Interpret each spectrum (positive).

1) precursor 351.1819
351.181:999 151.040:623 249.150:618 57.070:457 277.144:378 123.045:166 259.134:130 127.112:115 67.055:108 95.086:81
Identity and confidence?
Ion C19H27O6+, likely [M+H]+ of C19H26O6; structure open. Likely class: Organooxygen compounds. Elutes at 5.8 min.
Annotated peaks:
351.181 C19H27O6+ precursor
277.144 C16H21O4+ (C3H6O2 lost)
259.134 C16H19O3+ (C3H8O3 lost)
249.150 C15H21O3+
151.040 C8H7O3+
127.112 C8H15O+
123.045 C7H7O2+
95.086 C7H11+
67.055 C5H7+
57.070 C4H9+

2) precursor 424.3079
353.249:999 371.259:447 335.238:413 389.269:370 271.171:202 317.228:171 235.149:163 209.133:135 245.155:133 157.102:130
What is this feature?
[M+NH4]+ of C24H38O5; best candidate, uncertain: 7-Ketodeoxycholic acid, CC(CCC(=O)O)C1CCC2C3C(=O)CC4CC(O)CCC4(C)C3CC(O)C12C. Elutes at 5.8 min.
Structure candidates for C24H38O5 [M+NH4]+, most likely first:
7-Ketodeoxycholic acid, CC(CCC(=O)O)C1CCC2C3C(=O)CC4CC(O)CCC4(C)C3CC(O)C12C: 65%
not listed: 35%
Annotated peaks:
389.269 C24H37O4+ (H2O + NH3 lost)
371.259 C24H35O3+ (2 H2O + NH3 lost)
353.249 C24H33O2+ (H9NO3 lost)
335.238 C24H31O+ (H11NO4 lost)
209.133 C16H17+
157.102 C12H13+

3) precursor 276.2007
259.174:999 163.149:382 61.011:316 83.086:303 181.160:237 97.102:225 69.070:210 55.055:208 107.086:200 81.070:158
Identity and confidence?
Best ion formula, uncertain: C14H30NO2S+. A better scan would help confirm this. Elutes at 5.8 min.
Structure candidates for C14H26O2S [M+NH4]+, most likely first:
CCCCCCCCCC1CC(=O)OCCS1 (in silico): 10%
not listed: 90%
Annotated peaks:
259.174 C14H27O2S+ (NH3 lost)
181.160 C12H21O+ (C2H9NOS lost)
163.149 C12H19+
107.086 C8H11+
97.102 C7H13+
83.086 C6H11+
81.070 C6H9+
69.070 C5H9+
61.011 C2H5S+
55.055 C4H7+

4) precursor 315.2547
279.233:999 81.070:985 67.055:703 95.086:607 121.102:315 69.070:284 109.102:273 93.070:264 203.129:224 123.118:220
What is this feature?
A weak lead: FA 18:1;O2, C18H34O4, [M+H]+. Elutes at 5.8 min.
Annotated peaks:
279.233 C18H31O2+ (2 H2O lost)
203.129 C10H19O4+
123.118 C9H15+
121.102 C9H13+
109.102 C8H13+
95.086 C7H11+
93.070 C7H9+
81.070 C6H9+
69.070 C5H9+
67.055 C5H7+

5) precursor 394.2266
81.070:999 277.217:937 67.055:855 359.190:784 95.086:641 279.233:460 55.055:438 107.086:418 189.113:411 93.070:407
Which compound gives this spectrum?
Ion C18H36NO6S+, likely [M+NH4]+ of C18H32O6S; structure open. Elutes at 5.9 min.
Annotated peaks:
359.190 C18H31O5S+ (H2O + NH3 lost)
189.113 C9H17O4+
107.086 C8H11+
95.086 C7H11+
93.070 C7H9+
81.070 C6H9+
67.055 C5H7+
55.055 C4H7+

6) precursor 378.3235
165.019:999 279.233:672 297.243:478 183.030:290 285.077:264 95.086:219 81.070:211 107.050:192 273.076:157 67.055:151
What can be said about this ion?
Best ion formula, uncertain: C20H44NO5+. Another ion of the same compound would help confirm this. Elutes at 5.9 min.
Annotated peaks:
297.243 C18H33O3+ (C2H11NO2 lost)
279.233 C18H31O2+ (C2H13NO3 lost)
107.050 C7H7O+
95.086 C7H11+
81.070 C6H9+
67.055 C5H7+

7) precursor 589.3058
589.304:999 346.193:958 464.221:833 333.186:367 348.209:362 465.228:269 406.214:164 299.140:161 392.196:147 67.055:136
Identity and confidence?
Ion C33H41N4O6+, likely [M+H]+ of C33H40N4O6; structure open. Likely class: Tetrapyrroles and derivatives. Elutes at 5.9 min.
Structure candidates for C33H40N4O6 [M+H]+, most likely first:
CC=C1C(=CC2=NC(=Cc3[nH]c(CC4NC(=O)C(CC)=C4C)c(C)c3CCC(=O)O)C(CCC(=O)O)=C2C)NC(=O)C1C (in silico): 10%
not listed: 90%
Annotated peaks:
589.304 C33H41N4O6+ precursor
465.228 C28H33O6+
464.221 C26H30N3O5+
406.214 C24H28N3O3+
392.196 C20H28N2O6+•
348.209 C22H26N3O+
346.193 C22H24N3O+
333.186 C23H25O2+
299.140 C17H19N2O3+
67.055 C5H7+

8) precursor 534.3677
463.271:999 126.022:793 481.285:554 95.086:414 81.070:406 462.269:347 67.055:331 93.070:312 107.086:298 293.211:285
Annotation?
Low-mass fragments fit 107.086 C8H11+, 95.086 C7H11+, 93.070 C7H9+, 81.070 C6H9+, 67.055 C5H7+. Elutes at 6.0 min.

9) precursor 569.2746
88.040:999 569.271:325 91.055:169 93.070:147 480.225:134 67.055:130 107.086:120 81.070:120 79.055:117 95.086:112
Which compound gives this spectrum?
Ion C28H45N2O6S2+, likely [M+H]+ of C28H44N2O6S2; structure open. Elutes at 6.1 min.
Annotated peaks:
569.271 C28H45N2O6S2+ precursor
480.225 C25H38NO4S2+ (C3H7NO2 lost)
107.086 C8H11+
95.086 C7H11+
93.070 C7H9+
91.055 C7H7+
88.040 C3H6NO2+
81.070 C6H9+
79.055 C6H7+
67.055 C5H7+

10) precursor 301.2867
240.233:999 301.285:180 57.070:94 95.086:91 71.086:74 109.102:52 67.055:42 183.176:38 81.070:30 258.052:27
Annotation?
Likely lauramidopropyl dimethylamine oxide, CCCCCCCCCCCC(=O)NCCC[N+](C)(C)[O-] or a close isomer (C17H36N2O2, [M+H]+). Elutes at 6.1 min.
Structure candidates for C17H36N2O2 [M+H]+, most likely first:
lauramidopropyl dimethylamine oxide, CCCCCCCCCCCC(=O)NCCC[N+](C)(C)[O-]: 76%
not listed: 24%
Annotated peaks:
301.285 C17H37N2O2+ precursor
240.233 C15H30NO+ (C2H7NO lost)
109.102 C8H13+
95.086 C7H11+
71.086 C5H11+
67.055 C5H7+
57.070 C4H9+

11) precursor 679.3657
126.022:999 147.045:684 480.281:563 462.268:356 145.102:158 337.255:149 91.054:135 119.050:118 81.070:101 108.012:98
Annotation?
Ion C35H55N2O9S+, likely [M+NH4]+ of C35H51NO9S; structure open. Elutes at 6.2 min.
Structure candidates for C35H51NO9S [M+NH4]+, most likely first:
CC(CCC(=O)NCCS(=O)(=O)O)C1CCC2C3C(O)C(O)C4CC(OC(=O)C=Cc5ccc(O)cc5)CCC4(C)C3CCC12C (in silico): 11%
not listed: 89%
Annotated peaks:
480.281 C26H42NO5S+
462.268 C26H40NO4S+
147.045 C9H7O2+
145.102 C11H13+
126.022 C2H8NO3S+
119.050 C8H7O+
108.012 C2H6NO2S+
91.054 C7H7+
81.070 C6H9+

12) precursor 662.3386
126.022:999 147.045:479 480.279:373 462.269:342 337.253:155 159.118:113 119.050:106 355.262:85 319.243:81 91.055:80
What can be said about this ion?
Ion C35H52NO9S+, likely [M+H]+ of C35H51NO9S; structure open. Elutes at 6.2 min.
Annotated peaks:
480.279 C26H42NO5S+
462.269 C26H40NO4S+
337.253 C24H33O+
319.243 C24H31+
159.118 C12H15+
147.045 C9H7O2+
126.022 C2H8NO3S+
119.050 C8H7O+
91.055 C7H7+

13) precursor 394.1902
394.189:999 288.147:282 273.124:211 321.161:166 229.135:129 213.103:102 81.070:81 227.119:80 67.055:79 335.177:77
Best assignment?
Likely metal adduct ion. Elutes at 6.2 min.

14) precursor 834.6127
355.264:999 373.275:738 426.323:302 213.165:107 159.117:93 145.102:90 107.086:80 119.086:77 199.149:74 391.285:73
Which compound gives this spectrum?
[2M+NH4]+ of C24H40O5; best candidate, uncertain: cholic acid, CC(CCC(=O)O)C1CCC2C3C(O)CC4CC(O)CCC4(C)C3CC(O)C12C. Another ion of the same compound would help confirm this. Elutes at 6.2 min.
Annotated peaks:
426.323 C24H44NO5+
391.285 C24H39O4+
373.275 C24H37O3+
355.264 C24H35O2+
213.165 C16H21+
199.149 C15H19+
159.117 C12H15+
145.102 C11H13+
119.086 C9H11+
107.086 C8H11+

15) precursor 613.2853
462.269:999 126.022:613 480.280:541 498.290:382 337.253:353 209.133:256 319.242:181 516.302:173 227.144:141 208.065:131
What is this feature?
Ion formula C26H49N2O10S2+; adduct and structure open. Likely class: Steroids and steroid derivatives. Elutes at 6.2 min.
Annotated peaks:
516.302 C26H46NO7S+ (H3NO3S lost)
480.280 C22H42NO10+
227.144 C16H19O+
208.065 C7H14NO4S+
126.022 C2H8NO3S+

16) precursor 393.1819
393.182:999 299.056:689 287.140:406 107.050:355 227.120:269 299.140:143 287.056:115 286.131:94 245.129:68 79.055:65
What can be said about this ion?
Best ion formula, uncertain: C23H25N2O4+. A better scan would help confirm this. Elutes at 6.2 min.
Annotated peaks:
393.182 C23H25N2O4+ precursor
299.140 C17H19N2O3+ (C6H6O lost)
287.140 C16H19N2O3+
245.129 C14H17N2O2+
227.120 C14H15N2O+
107.050 C7H7O+
79.055 C6H7+

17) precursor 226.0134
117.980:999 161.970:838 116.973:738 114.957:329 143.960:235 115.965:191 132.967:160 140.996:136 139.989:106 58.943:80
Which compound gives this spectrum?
Likely inorganic or metal-containing ion. Elutes at 6.3 min.

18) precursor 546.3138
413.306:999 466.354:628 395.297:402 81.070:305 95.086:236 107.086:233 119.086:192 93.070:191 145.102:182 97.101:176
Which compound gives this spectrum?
Ion formula C27H48NO8S+; adduct and structure open. Elutes at 6.4 min.
Annotated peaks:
466.354 C27H48NO5+ (SO3 lost)
145.102 C11H13+
119.086 C9H11+
107.086 C8H11+
97.101 C7H13+
95.086 C7H11+
93.070 C7H9+
81.070 C6H9+

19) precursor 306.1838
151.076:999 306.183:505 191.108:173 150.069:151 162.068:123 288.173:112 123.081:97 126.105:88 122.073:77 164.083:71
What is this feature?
Losses from the precursor: H2O to 288.173. Formula candidates: C16H24N3O3+ 0.55. Top candidate: [M+H]+ of C16H23N3O3. If C16H24N3O3+: assigned ions: 288.173 C16H22N3O2+, 191.108 C12H15O2+, 164.083 C8H10N3O+, 151.076 C9H11O2+, 123.081 C8H11O+. Elutes at 6.4 min.

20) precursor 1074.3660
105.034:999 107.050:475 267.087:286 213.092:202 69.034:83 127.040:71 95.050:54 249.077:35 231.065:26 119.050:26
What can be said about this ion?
Low-mass fragments fit 127.040 C6H7O3+, 107.050 C7H7O+, 95.050 C6H7O+, 69.034 C4H5O+. Elutes at 6.4 min.

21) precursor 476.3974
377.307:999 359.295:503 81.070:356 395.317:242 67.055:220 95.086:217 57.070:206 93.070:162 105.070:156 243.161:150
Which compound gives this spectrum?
Ion C26H54NO6+, likely [M+NH4]+ of C26H50O6; structure open. Elutes at 6.4 min.
Annotated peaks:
395.317 C24H43O4+ (C2H11NO2 lost)
377.307 C24H41O3+ (C2H13NO3 lost)
359.295 C24H39O2+
243.161 C13H23O4+
105.070 C8H9+
95.086 C7H11+
93.070 C7H9+
81.070 C6H9+
67.055 C5H7+
57.070 C4H9+

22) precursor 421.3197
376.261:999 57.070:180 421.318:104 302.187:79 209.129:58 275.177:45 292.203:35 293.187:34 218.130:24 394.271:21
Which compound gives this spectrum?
Best ion formula, uncertain: C23H41N4O3+. Elutes at 6.5 min.
Annotated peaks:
421.318 C23H41N4O3+ precursor
376.261 C21H34N3O3+ (C2H7N lost)
275.177 C16H23N2O2+
209.129 C11H17N2O2+
57.070 C4H9+

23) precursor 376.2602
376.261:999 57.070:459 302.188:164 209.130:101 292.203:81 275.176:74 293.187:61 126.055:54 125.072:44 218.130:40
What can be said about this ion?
Likely CC(C)(C)C(=O)Nc1cc(NC(=O)C(C)(C)C)cc(NC(=O)C(C)(C)C)c1 (C21H33N3O3, [M+H]+). Elutes at 6.5 min.
Structure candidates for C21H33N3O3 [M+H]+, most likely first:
CC(C)(C)C(=O)Nc1cc(NC(=O)C(C)(C)C)cc(NC(=O)C(C)(C)C)c1: 74%
not listed: 26%
Annotated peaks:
376.261 C21H34N3O3+ precursor
302.188 C17H24N3O2+ (C4H10O lost)
293.187 C16H25N2O3+ (C5H9N lost)
292.203 C16H26N3O2+ from *Nc1cc(NC(=O)C(C)(C)C)cc(NC(=O)C(C)(C)C)c1
275.176 C16H23N2O2+ from *c1cc(NC(=O)C(C)(C)C)cc(NC(=O)C(C)(C)C)c1
218.130 C12H16N3O+
209.130 C11H17N2O2+
126.055 C6H8NO2+
125.072 C6H9N2O+
57.070 C4H9+ from *C(C)(C)C

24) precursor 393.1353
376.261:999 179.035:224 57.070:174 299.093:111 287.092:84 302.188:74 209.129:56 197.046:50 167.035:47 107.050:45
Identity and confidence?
Ion formula C23H21O6+; adduct and structure open. Much of the strong signal is not assigned to this ion. Elutes at 6.5 min.

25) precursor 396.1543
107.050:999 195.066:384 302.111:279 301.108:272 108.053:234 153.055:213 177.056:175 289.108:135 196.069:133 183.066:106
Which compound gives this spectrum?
Low-mass fragments fit 153.055 C8H9O3+, 107.050 C7H7O+. Elutes at 6.5 min.

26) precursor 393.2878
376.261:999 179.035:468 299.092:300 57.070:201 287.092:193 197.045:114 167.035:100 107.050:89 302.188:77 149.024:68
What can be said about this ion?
Likely CC(C)(C)C(=O)Nc1cc(NC(=O)C(C)(C)C)cc(NC(=O)C(C)(C)C)c1 (C21H33N3O3, [M+NH4]+). Elutes at 6.6 min.
Structure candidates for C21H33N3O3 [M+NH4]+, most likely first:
CC(C)(C)C(=O)Nc1cc(NC(=O)C(C)(C)C)cc(NC(=O)C(C)(C)C)c1: 75%
not listed: 25%
Annotated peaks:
376.261 C21H34N3O3+ (NH3 lost)
149.024 C8H5O3+
107.050 C7H7O+
57.070 C4H9+ from *C(C)(C)C

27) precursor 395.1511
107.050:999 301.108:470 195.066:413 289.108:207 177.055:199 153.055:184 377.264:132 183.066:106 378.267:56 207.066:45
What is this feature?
[M+H]+ of C23H22O6; best candidate, uncertain: COc1cc(O)c(Cc2ccccc2O)c(O)c1C(=O)CCc1ccc(O)cc1. Elutes at 6.6 min.
Structure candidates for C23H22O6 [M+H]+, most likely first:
COc1cc(O)c(Cc2ccccc2O)c(O)c1C(=O)CCc1ccc(O)cc1: 60%
not listed: 40%
Annotated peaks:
301.108 C17H17O5+ (C6H6O lost)
289.108 C16H17O5+
207.066 C11H11O4+
195.066 C10H11O4+
183.066 C9H11O4+
177.055 C10H9O3+
153.055 C8H9O3+
107.050 C7H7O+

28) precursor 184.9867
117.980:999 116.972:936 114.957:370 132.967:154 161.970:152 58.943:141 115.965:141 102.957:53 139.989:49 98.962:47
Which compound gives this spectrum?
Likely inorganic or metal-containing ion. Elutes at 6.6 min.

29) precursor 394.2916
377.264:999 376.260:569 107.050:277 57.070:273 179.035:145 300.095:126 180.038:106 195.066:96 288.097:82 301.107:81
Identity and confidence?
Best ion formula, uncertain: C21H37N4O3+. What was isolated is the M+1 isotope of that ion. Elutes at 6.6 min.

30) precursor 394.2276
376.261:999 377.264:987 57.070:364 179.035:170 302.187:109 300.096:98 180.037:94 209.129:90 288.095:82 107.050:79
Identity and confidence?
Low-mass fragments fit 107.050 C7H7O+, 57.070 C4H9+. Elutes at 6.6 min.

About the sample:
Sample origin: Mus musculus
Mass spectrometer: Q Exactive
Study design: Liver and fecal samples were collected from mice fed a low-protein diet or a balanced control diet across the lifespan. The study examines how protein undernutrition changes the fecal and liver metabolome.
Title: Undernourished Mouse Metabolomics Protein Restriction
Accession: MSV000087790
